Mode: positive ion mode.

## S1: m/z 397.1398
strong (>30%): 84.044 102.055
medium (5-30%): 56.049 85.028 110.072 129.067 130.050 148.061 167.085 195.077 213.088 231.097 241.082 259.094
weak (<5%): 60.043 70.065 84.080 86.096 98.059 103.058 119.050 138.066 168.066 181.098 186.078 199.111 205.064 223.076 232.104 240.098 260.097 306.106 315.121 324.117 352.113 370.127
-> Small ions: 130.050 C5H8NO3+, 102.055 C4H8NO2+, 84.044 C4H6NO+, 56.049 C3H6N+. Often a marker: 84.044 (glutamate or glutamine fragment); isomers are possible. Retention 4.1 min.

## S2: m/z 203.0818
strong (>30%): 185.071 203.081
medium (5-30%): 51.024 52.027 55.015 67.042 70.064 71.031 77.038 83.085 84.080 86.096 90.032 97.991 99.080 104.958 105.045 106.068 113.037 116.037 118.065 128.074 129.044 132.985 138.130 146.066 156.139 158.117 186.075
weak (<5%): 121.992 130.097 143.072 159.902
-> [M+H]+ of C11H10N2O2; best candidate, uncertain: Vasicinone, O=c1c2ccccc2nc2n1CCC2O. Retention 3.9 min.

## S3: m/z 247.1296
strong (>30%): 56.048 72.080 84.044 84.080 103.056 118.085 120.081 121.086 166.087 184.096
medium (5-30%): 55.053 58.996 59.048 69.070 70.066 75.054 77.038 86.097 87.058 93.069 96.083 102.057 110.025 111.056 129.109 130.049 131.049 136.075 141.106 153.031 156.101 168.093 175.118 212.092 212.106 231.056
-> Tentative composition C10H19N2O5+. Class: Carboxylic acids and derivatives. This scan alone may not settle the call. Retention 3.7 min.
Fragment ions: 212.092: C10H14NO4+ (loss of H2O + NH3); 166.087: C9H12NO2+ (loss of CH7NO3); 136.075: C8H10NO+ (loss of C2H9NO4); 120.081: C8H10N+ (loss of C2H9NO5); 118.085: C5H12NO2+ (loss of C5H7NO3); 111.056: C5H7N2O+ (loss of C5H12O4); 86.097: C5H12N+ (loss of C5H7NO5); 84.044: C4H6NO+ (loss of C6H13NO4); 77.038: C6H5+ (loss of C4H14N2O5); 72.080: C4H10N+ (loss of C6H9NO5); 70.066: C4H8N+ (loss of C6H11NO5); 69.070: C5H9+ (loss of C5H10N2O5)
Candidates for C10H18N2O5 [M+H]+, with the chance of each: 15% gamma-glutamylvaline, CC(C)C(NC(=O)CCC(N)C(=O)O)C(=O)O; 13% 2-amino-5-[[(1S)-1-carboxybutyl]amino]-5-oxopentanoic acid, CCCC(NC(=O)CCC(N)C(=O)O)C(=O)O; 72% not listed

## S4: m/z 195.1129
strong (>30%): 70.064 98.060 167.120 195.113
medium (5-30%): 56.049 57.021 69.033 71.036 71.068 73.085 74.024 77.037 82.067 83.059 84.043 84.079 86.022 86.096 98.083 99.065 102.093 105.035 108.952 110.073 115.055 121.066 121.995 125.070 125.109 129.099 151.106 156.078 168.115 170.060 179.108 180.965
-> Ion formula C10H15N2O2+; adduct and structure open. Possibly formed in the source. Retention 4.3 min.

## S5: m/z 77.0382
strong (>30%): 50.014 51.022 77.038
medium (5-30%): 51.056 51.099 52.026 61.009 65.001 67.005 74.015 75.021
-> Tentative composition C6H5+. This scan alone may not settle the call. Retention 3.7 min.

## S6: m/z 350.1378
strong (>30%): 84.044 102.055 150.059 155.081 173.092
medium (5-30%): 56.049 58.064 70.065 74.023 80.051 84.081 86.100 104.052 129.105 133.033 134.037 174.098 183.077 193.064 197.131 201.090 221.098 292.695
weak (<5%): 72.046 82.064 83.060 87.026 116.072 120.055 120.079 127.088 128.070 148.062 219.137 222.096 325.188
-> [M+H]+ of C13H23N3O6S; a weak lead is Glu-Ala-Met, CSCCC(NC(=O)C(C)NC(=O)C(N)CCC(=O)O)C(=O)O or something close to it. Class: Polypeptides. Retention 4.2 min.
Fragment ions: 221.098: C11H15N3S+•; 193.064: C6H13N2O3S+ (loss of C7H11NO3); 183.077: C8H11N2O3+ (loss of C5H13NO3S); 173.092: C7H13N2O3+ (loss of C6H11NO3S); 150.059: C5H12NO2S+; 133.033: C5H9O2S+; 128.070: C6H10NO2+; 120.055: C6H6N3+; 104.052: C4H10NS+; 102.055: C4H8NO2+; 87.026: C4H7S+; 84.081: C5H10N+; 84.044: C4H6NO+; 83.060: C4H7N2+; 82.064: C5H8N+; 70.065: C4H8N+; 56.049: C3H6N+
Candidates for C13H23N3O6S [M+H]+, with the chance of each: 62% Glu-Ala-Met, CSCCC(NC(=O)C(C)NC(=O)C(N)CCC(=O)O)C(=O)O; 38% not listed

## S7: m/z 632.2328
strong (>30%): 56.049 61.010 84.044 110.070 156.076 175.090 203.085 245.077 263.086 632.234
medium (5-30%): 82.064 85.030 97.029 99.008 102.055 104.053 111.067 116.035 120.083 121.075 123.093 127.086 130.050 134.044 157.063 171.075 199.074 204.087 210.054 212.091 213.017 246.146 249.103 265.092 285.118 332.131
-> Small ions: 130.050 C5H8NO3+, 102.055 C4H8NO2+, 99.008 C4H3O3+, 97.029 C5H5O2+, 84.044 C4H6NO+. Often a marker: 84.044 (glutamate or glutamine fragment); isomers are possible. Retention 3.8 min.

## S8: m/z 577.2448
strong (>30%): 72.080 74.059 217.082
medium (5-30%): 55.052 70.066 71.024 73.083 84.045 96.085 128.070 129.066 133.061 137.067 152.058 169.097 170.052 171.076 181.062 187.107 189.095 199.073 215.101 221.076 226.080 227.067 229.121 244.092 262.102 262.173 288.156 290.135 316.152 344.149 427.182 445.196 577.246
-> C22H37N6O12+; most likely C22H36N6O12 as [M+H]+. No structure assigned. Retention 3.9 min.
Fragment ions: 577.246: precursor; 344.149: C19H22NO5+; 316.152: C13H22N3O6+; 290.135: C11H20N3O6+; 288.156: C12H22N3O5+; 262.102: C7H14N6O5+•; 244.092: C7H12N6O4+•; 221.076: C7H13N2O6+; 217.082: C8H13N2O5+; 215.101: C7H13N5O3+•; 199.073: C9H7N6+; 187.107: C8H15N2O3+; 181.062: C8H9N2O3+; 171.076: C7H11N2O3+; 169.097: C8H13N2O2+; 152.058: C5H6N5O+; 133.061: C4H9N2O3+; 129.066: C5H9N2O2+; 84.045: C4H6NO+; 74.059: C3H8NO+; 72.080: C4H10N+; 71.024: C2H3N2O+; 70.066: C4H8N+
Candidates for C22H36N6O12 [M+H]+, with the chance of each: 10% CC(C)C(NC(=O)C(CC(=O)O)NC(=O)C(N)C(C)O)C(=O)NC(CCC(=O)O)C(=O)NC(CC(N)=O)C(=O)O (in silico); 90% not listed

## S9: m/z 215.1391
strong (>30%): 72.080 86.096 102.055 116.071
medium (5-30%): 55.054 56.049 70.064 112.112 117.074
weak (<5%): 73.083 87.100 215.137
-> [M+H]+ of C10H18N2O3; probably Valylproline, CC(C)C(N)C(=O)N1CCCC1C(=O)O or a near isomer. Class: Carboxylic acids and derivatives. Retention 4.1 min.
Fragment ions: 215.137: precursor; 116.071: C5H10NO2+ (loss of C5H9NO); 112.112: C7H14N+ (loss of C3H5NO3); 102.055: C4H8NO2+ (loss of C6H11NO); 86.096: C5H12N+ (loss of C5H7NO3); 72.080: C4H10N+ (loss of C6H9NO3); 70.064: C4H8N+ (loss of C6H11NO3); 56.049: C3H6N+ (loss of C7H13NO3); 55.054: C4H7+ (loss of C6H12N2O3)
Candidates for C10H18N2O3 [M+H]+, with the chance of each: 74% Valylproline, CC(C)C(N)C(=O)N1CCCC1C(=O)O; 26% not listed

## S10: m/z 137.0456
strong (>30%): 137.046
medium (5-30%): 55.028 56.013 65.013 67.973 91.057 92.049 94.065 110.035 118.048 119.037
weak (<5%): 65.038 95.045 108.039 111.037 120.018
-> C5H5N4O+; most likely C5H4N4O as [M+H]+. No structure assigned. Retention 3.9 min.

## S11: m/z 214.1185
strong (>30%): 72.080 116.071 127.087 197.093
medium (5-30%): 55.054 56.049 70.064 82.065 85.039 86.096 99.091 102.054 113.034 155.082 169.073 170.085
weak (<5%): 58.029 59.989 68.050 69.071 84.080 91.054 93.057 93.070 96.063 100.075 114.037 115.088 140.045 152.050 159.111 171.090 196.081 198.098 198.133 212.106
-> C9H16N3O3+; most likely C9H15N3O3 as [M+H]+. No structure assigned. Class: Carboxylic acids and derivatives. Retention 3.7 min.
Fragment ions: 197.093: C9H13N2O3+ (loss of NH3); 155.082: C7H11N2O2+ (loss of C2H5NO); 127.087: C6H11N2O+ (loss of C3H5NO2); 116.071: C5H10NO2+ (loss of C4H6N2O); 113.034: C4H5N2O2+ (loss of C5H11NO); 102.054: C4H8NO2+ (loss of C5H8N2O); 99.091: C5H11N2+ (loss of C4H5NO3); 86.096: C5H12N+ (loss of C4H4N2O3); 82.065: C5H8N+ (loss of C4H8N2O3); 72.080: C4H10N+ (loss of C5H6N2O3); 56.049: C3H6N+ (loss of C6H10N2O3); 55.054: C4H7+ (loss of C5H9N3O3)
Candidates for C9H15N3O3 [M+H]+, with the chance of each: 12% 2-[(2S,5S)-3,6-dioxo-5-propan-2-ylpiperazin-2-yl]acetamide, CC(C)C1NC(=O)C(CC(N)=O)NC1=O (in silico); 88% not listed

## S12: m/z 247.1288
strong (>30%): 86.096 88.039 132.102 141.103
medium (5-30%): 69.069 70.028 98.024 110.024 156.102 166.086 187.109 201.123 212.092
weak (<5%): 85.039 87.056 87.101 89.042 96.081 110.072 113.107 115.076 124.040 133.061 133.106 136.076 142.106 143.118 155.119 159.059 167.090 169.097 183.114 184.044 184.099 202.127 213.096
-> C10H19N2O5+; most likely C10H18N2O5 as [M+H]+. No structure assigned. Class: Carboxylic acids and derivatives. Retention 4.2 min.
Fragment ions: 212.092: C10H14NO4+ (loss of H2O + NH3); 201.123: C9H17N2O3+ (loss of CH2O2); 187.109: C8H15N2O3+ (loss of C2H4O2); 166.086: C9H12NO2+ (loss of CH7NO3); 156.102: C8H14NO2+ (loss of C2H5NO3); 143.118: C7H15N2O+ (loss of C3H4O4); 141.103: C7H13N2O+ (loss of C3H6O4); 132.102: C6H14NO2+ (loss of C4H5NO3); 110.024: C5H4NO2+ (loss of C5H15NO3); 98.024: C4H4NO2+ (loss of C6H15NO3); 88.039: C3H6NO2+ (loss of C7H13NO3); 86.096: C5H12N+ (loss of C5H7NO5); 85.039: C3H5N2O+ (loss of C7H14O4); 70.028: C3H4NO+ (loss of C7H15NO4); 69.069: C5H9+ (loss of C5H10N2O5)
Candidates for C10H18N2O5 [M+H]+, with the chance of each: 23% Asp-Ile, CCC(C)C(NC(=O)C(N)CC(=O)O)C(=O)O; 15% aspartylleucine, CC(C)CC(NC(=O)C(N)CC(=O)O)C(=O)O; 62% not listed

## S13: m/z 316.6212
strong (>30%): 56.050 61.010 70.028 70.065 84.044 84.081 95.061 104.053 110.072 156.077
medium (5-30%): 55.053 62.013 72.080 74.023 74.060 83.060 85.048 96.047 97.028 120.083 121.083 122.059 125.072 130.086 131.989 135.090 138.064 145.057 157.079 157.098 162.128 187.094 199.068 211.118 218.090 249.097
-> Small ions: 84.081 C5H10N+, 84.044 C4H6NO+, 83.060 C4H7N2+, 74.060 C3H8NO+, 70.065 C4H8N+, 70.028 C3H4NO+, 56.050 C3H6N+. Often a marker: 84.081 (lysine or pipecolate immonium), 84.044 (glutamate or glutamine fragment), 70.065 (proline immonium); isomers are possible. Retention 3.8 min.

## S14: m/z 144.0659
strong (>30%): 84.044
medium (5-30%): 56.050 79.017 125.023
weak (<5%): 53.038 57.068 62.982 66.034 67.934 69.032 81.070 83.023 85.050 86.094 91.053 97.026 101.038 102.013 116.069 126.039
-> Tentative composition C6H10NO3+. Possibly formed in the source. Retention 4.1 min.
Fragment ions: 84.044: C4H6NO+ (loss of C2H4O2); 56.050: C3H6N+ (loss of C3H4O3)

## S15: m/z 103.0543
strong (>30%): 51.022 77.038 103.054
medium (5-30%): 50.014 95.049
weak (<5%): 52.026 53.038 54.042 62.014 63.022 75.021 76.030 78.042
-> Ion formula C8H7+; adduct and structure open. This scan alone may not settle the call. Retention 3.6 min.
Fragment ions: 103.054: precursor; 77.038: C6H5+ (loss of C2H2); 51.022: C4H3+ (loss of C4H4)

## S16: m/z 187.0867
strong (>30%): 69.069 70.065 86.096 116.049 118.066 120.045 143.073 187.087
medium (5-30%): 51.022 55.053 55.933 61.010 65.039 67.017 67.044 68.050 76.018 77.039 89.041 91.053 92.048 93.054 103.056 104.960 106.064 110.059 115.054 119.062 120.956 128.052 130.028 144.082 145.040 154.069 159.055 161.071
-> Tentative composition C11H11N2O+. This scan alone may not settle the call. Retention 4.0 min.

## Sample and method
Organism or sample type: Pseudomonas aeruginosa
MS platform: timsTOF Pro
Material: bacterial cell pellet
Time: grown to OD600 about 2
Method: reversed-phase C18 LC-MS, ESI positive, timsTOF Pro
Strain: isolate F2165
Medium: LB medium
Extract: methanol
Dataset: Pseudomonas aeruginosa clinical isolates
